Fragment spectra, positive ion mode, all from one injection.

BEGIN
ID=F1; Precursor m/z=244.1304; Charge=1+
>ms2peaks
mz: 70.0655 | rel: 41 | label: C4H8N+ / mz: 72.0812 | rel: 2 / mz: 83.0606 | rel: 4 / mz: 84.0446 | rel: 8 | label: C4H6NO+ / mz: 84.0810 | rel: 28 | label: C5H10N+ /
mz: 101.1075 | rel: 3 / mz: 110.0714 | rel: 4 | label: C5H8N3+ / mz: 112.0507 | rel: 100 | label: C4H6N3O+ / mz: 113.0541 | rel: 4 / mz: 116.0707 | rel: 18 | label: C5H10NO2+ /
mz: 127.0867 | rel: 2 / mz: 129.1023 | rel: 5 | label: C6H13N2O+ / mz: 130.0500 | rel: 3 / mz: 130.0864 | rel: 3 / mz: 147.0766 | rel: 8 | label: C5H11N2O3+ (loss of C5H7NO) /
mz: 147.1129 | rel: 4 / mz: 181.0970 | rel: 2 / mz: 209.0924 | rel: 3 / mz: 226.1192 | rel: 10 | label: C10H16N3O3+ (loss of H2O) / mz: 227.1029 | rel: 14 | label: C10H15N2O4+ (loss of NH3) /
mz: 244.1293 | rel: 7 | label: C10H18N3O4+ precursor
END
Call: [M+H]+ of C10H17N3O4; probably Pro-Gln, NC(=O)CCC(NC(=O)C1CCCN1)C(=O)O or a near isomer. Class: Carboxylic acids and derivatives. (p = 0.85). Observed at 0.3 min.
Chance of each structure for C10H17N3O4 [M+H]+: 0.85 Pro-Gln, NC(=O)CCC(NC(=O)C1CCCN1)C(=O)O; 0.15 other

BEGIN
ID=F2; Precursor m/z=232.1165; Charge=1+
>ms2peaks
mz: 55.0548 | rel: 5 | label: C4H7+ / mz: 70.0656 | rel: 15 | label: C4H8N+ / mz: 72.0812 | rel: 100 | label: C4H10N+ / mz: 84.0446 | rel: 3 / mz: 84.0810 | rel: 15 | label: C5H10N+ /
mz: 86.0966 | rel: 51 | label: C5H12N+ / mz: 88.0395 | rel: 6 | label: C3H6NO2+ / mz: 100.0758 | rel: 4 | label: C5H10NO+ / mz: 116.0708 | rel: 13 | label: C5H10NO2+ / mz: 118.0864 | rel: 8 | label: C5H12NO2+ /
mz: 120.0657 | rel: 5 / mz: 126.0915 | rel: 4 / mz: 130.0865 | rel: 7 | label: C6H12NO2+ / mz: 131.0579 | rel: 3 / mz: 133.0609 | rel: 22 /
mz: 168.1022 | rel: 6 | label: C9H14NO2+ (loss of CH2O2 + H2O) / mz: 171.0766 | rel: 3 / mz: 186.1127 | rel: 18 | label: C9H16NO3+ (loss of CH2O2) / mz: 196.0605 | rel: 6 / mz: 197.0642 | rel: 3 /
mz: 214.1075 | rel: 8 | label: C10H16NO4+ (loss of H2O) / mz: 232.1178 | rel: 9 | label: C10H18NO5+ precursor
END
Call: C10H18NO5+; most likely C10H17NO5 as [M+H]+. No structure assigned. Class: Carboxylic acids and derivatives. (p = 0.80). Observed at 0.3 min.

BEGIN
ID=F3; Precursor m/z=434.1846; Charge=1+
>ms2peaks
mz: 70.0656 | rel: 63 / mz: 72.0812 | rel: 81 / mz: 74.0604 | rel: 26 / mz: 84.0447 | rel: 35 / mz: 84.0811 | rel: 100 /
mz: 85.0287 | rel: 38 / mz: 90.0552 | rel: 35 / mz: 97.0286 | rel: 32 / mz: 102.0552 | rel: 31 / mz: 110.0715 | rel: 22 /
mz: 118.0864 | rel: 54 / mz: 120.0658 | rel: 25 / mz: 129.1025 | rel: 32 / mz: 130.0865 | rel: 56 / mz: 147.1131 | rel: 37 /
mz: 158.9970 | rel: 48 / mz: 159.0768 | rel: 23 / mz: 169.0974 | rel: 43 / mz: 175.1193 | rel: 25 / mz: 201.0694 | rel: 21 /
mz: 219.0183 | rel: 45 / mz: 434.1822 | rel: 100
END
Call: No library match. No formula scored well. Fragments with one fitting formula: 159.0768 C6H11N2O3+, 147.1131 C6H15N2O2+, 118.0864 C5H12NO2+, 102.0552 C4H8NO2+, 90.0552 C3H8NO2+, 85.0287 C4H5O2+, 84.0811 C5H10N+, 84.0447 C4H6NO+, 74.0604 C3H8NO+, 72.0812 C4H10N+, 70.0656 C4H8N+. Observed at 0.3 min.

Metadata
Organism or sample type: Mus musculus
Mass spectrometer: QExactive
Time: 1 week
Strain: DBA/2J
Material: feces
Data set: Mouse Paroxetine administration
MassIVE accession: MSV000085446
